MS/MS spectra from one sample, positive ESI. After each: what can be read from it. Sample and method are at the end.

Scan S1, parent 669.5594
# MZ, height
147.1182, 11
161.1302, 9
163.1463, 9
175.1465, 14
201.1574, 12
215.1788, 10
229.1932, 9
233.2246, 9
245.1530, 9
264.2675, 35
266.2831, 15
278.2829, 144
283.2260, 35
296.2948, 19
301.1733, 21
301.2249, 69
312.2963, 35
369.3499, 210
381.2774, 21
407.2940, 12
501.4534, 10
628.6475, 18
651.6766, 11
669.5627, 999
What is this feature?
Best ion formula, uncertain: C47H73O2+. This scan alone may not settle the call. tR 9.0 min.

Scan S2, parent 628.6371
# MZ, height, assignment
264.2663, 104, C18H34N+
278.2832, 331, C19H36N+
292.2961, 22, 
369.3515, 58, 
610.5667, 16, 
628.6365, 999, C43H82NO+ (precursor)
Annotation?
A weak lead: Cer 43:1;O2, C43H85NO3, [M+H-2H2O]+. This scan alone may not settle the call. Confidence 0.70. tR 9.1 min.

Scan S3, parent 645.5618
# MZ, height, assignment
135.1162, 27, C10H15+
149.1320, 20, C11H17+
161.1326, 28, C12H17+
277.2168, 85, C18H29O2+
367.3396, 47, 
369.3514, 458, C27H45+
533.4366, 36, C37H57O2+
575.5042, 22, 
645.5612, 999, C45H73O2+ (precursor)
Best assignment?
A weak lead: CE 18:4, C45H72O2, [M+H]+. Confidence 0.58. tR 9.1 min.

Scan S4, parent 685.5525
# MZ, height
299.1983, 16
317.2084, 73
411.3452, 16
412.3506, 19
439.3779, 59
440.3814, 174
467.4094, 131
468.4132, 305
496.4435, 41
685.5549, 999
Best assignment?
Best ion formula, uncertain: C45H74NaO3+. This ion alone may not settle the call. tR 9.1 min.

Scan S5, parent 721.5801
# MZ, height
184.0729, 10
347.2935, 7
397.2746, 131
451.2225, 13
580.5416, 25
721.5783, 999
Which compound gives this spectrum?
Tentative formulas, best first: C47H77O5+ 0.11. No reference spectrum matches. tR 9.1 min.

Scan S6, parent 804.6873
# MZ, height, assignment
184.0724, 203, C5H15NO4P+
262.2537, 9, C18H32N+
413.2666, 29, 
414.2679, 26, 
493.4243, 9, 
500.4881, 9, 
549.4944, 12, C32H70O4P+
575.5089, 21, 
621.4846, 73, C34H70O7P+
744.4598, 16, 
744.6177, 12, 
745.4753, 61, 
804.6832, 999, C46H95NO7P+ (precursor)
What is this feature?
Likely formula C46H94NO7P ([M+H]+, ion C46H95NO7P+). Class: Glycerophospholipids. Confidence 0.86. tR 9.1 min.

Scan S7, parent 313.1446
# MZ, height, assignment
91.0546, 827, C7H7+
95.0909, 52, 
149.0227, 999, C8H5O3+
205.0871, 141, 
257.2325, 71, 
295.2315, 61, 
313.1438, 198, C19H21O4+ (precursor)
What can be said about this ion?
[M+H]+ of C19H20O4; probably Benzyl butyl phthalate, CCCCOC(=O)c1ccccc1C(=O)OCc1ccccc1 or a near isomer. Class: Benzene and substituted derivatives. This scan alone may not settle the call. Confidence 0.82. tR 9.2 min.
Chance of each structure for C19H20O4 [M+H]+: Benzyl butyl phthalate, CCCCOC(=O)c1ccccc1C(=O)OCc1ccccc1 (82%) | none of these (18%)

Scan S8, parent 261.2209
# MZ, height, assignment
67.0550, 33, C5H7+
79.0548, 62, C6H7+
81.0704, 42, C6H9+
91.0543, 24, C7H7+
93.0697, 100, C7H9+
95.0876, 43, 
98.9761, 148, 
99.9801, 30, 
105.0716, 34, 
107.0861, 37, C8H11+
109.1005, 20, C8H13+
117.0711, 27, 
119.0853, 39, C9H11+
121.1014, 98, C9H13+
131.0840, 54, C10H11+
133.1005, 29, C10H13+
135.1162, 70, C10H15+
140.0002, 34, 
141.0041, 33, 
145.1009, 63, C11H13+
149.1311, 151, C11H17+
159.0122, 26, 
159.0320, 42, 
159.1173, 66, C12H15+
160.0359, 44, 
161.1326, 39, C12H17+
163.1474, 158, C12H19+ (loss of C6H10O)
173.1310, 49, C13H17+ (loss of C5H12O)
175.1485, 20, C13H19+ (loss of C5H10O)
177.0440, 33, 
177.1633, 67, C13H21+ (loss of C5H8O)
187.1461, 40, C14H19+ (loss of C4H10O)
201.1634, 38, C15H21+ (loss of C3H8O)
233.2281, 49, 
243.2105, 368, C18H27+ (loss of H2O)
261.2203, 999, C18H29O+ (precursor)
What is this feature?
Best ion formula, uncertain: C18H29O+. Confidence 0.86. tR 9.3 min.

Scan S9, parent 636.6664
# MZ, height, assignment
267.1931, 17, 
268.1988, 25, 
268.2991, 262, C18H38N+
286.3086, 40, C18H40NO+
355.0673, 35, 
368.3885, 95, C24H50NO+
577.1246, 12, 
601.5203, 20, 
618.6531, 281, C42H84NO+ (loss of H2O)
619.6365, 35, C42H83O2+ (loss of NH3)
636.6649, 999, C42H86NO2+ (precursor)
Best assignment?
Tentatively N-[(2S,3R)-3-hydroxyoctadecan-2-yl]tetracosanamide, CCCCCCCCCCCCCCCCCCCCCCCC(=O)NC(C)C(O)CCCCCCCCCCCCCCC or a related isomer (C42H85NO2, [M+H]+). Confidence 0.52. tR 9.4 min.
Chance of each structure for C42H85NO2 [M+H]+: N-[(2S,3R)-3-hydroxyoctadecan-2-yl]tetracosanamide, CCCCCCCCCCCCCCCCCCCCCCCC(=O)NC(C)C(O)CCCCCCCCCCCCCCC (52%) | N-(1-hydroxyoctadecan-2-yl)tetracosanamide, CCCCCCCCCCCCCCCCCCCCCCCC(=O)NC(CO)CCCCCCCCCCCCCCCC (5%) | none of these (43%)

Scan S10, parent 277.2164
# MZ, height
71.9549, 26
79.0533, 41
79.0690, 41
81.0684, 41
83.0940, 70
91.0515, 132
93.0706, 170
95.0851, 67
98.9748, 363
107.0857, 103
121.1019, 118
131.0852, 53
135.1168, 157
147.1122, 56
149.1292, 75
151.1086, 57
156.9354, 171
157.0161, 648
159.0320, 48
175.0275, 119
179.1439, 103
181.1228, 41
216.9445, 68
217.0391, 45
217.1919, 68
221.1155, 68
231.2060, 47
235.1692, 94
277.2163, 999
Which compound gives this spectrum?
Best ion formula, uncertain: C18H29O2+. tR 9.5 min.

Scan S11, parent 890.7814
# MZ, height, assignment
571.4716, 43, 
575.5021, 87, C37H67O4+
577.5181, 173, C37H69O4+
591.4978, 375, C37H67O5+
593.4581, 26, 
593.5097, 77, C37H69O5+
595.4695, 72, 
597.4856, 53, 
603.5335, 95, C39H71O4+
617.5131, 311, C39H69O5+
619.5274, 20, C39H71O5+
819.6470, 23, 
855.7437, 17, C55H99O6+ (loss of H2O + NH3)
873.6978, 38, 
873.7521, 90, C55H101O7+ (loss of NH3)
890.7754, 999, C55H104NO7+ (precursor)
What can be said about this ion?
Best ion formula, uncertain: C55H104NO7+. tR 9.5 min.

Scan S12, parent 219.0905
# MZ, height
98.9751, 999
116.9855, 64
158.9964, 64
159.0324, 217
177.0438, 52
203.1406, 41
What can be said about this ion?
Reads as metal adduct ion. Confidence 0.71. tR 9.5 min.

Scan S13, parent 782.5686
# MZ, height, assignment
184.0720, 193, 
489.3922, 8, 
519.4450, 8, 
577.5184, 8, 
599.4959, 28, 
723.4869, 32, C39H73NaO8P+ (loss of C3H9N)
723.5459, 9, 
769.6318, 98, 
780.0532, 17, 
782.5684, 999, C42H82NNaO8P+ (precursor)
Best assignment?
Ion formula C42H82NNaO8P+; adduct and structure open. This scan alone may not settle the call. Confidence 0.90. tR 9.5 min.

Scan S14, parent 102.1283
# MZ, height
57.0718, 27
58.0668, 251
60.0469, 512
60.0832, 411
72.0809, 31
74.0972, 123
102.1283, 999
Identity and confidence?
Best ion formula, uncertain: C6H16N+. tR 9.6 min.

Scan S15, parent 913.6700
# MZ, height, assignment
88.0759, 10, 
88.1119, 27, 
595.4695, 7, 
599.5006, 22, C39H67O4+
600.5047, 36, 
601.5177, 80, C39H69O4+
602.5213, 137, 
613.4820, 9, 
616.5049, 9, 
617.4514, 13, 
619.4678, 14, 
643.4639, 5, C38H68KO5+
847.6620, 6, 
871.6660, 8, 
896.7452, 56, 
897.6941, 105, 
897.7419, 28, 
897.7830, 10, 
910.7214, 7, 
913.6694, 999, C57H94KO6+ (precursor)
Best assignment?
Best ion formula, uncertain: C57H94KO6+. tR 9.7 min.

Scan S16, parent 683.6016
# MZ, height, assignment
55.0210, 25, 
115.0221, 20, C5H7OS+
143.0158, 270, C6H7O2S+
161.0250, 25, C6H9O3S+
413.3091, 376, C24H45O3S+
431.3171, 39, C24H47O4S+
579.5325, 23, C37H71O4+
683.6020, 999, C42H83O4S+ (precursor)
Best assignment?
Tentatively octadecyl 3-(3-octadecoxy-3-oxopropyl)sulfanylpropanoate, CCCCCCCCCCCCCCCCCCOC(=O)CCSCCC(=O)OCCCCCCCCCCCCCCCCCC or a related isomer (C42H82O4S, [M+H]+). Confidence 0.61. tR 10.0 min.
Chance of each structure for C42H82O4S [M+H]+: octadecyl 3-(3-octadecoxy-3-oxopropyl)sulfanylpropanoate, CCCCCCCCCCCCCCCCCCOC(=O)CCSCCC(=O)OCCCCCCCCCCCCCCCCCC (61%) | none of these (39%)

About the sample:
Preparation in this study: Serum lipid extraction.
Method: LC-QTOF positive mode
Run type: pooled QC
Title: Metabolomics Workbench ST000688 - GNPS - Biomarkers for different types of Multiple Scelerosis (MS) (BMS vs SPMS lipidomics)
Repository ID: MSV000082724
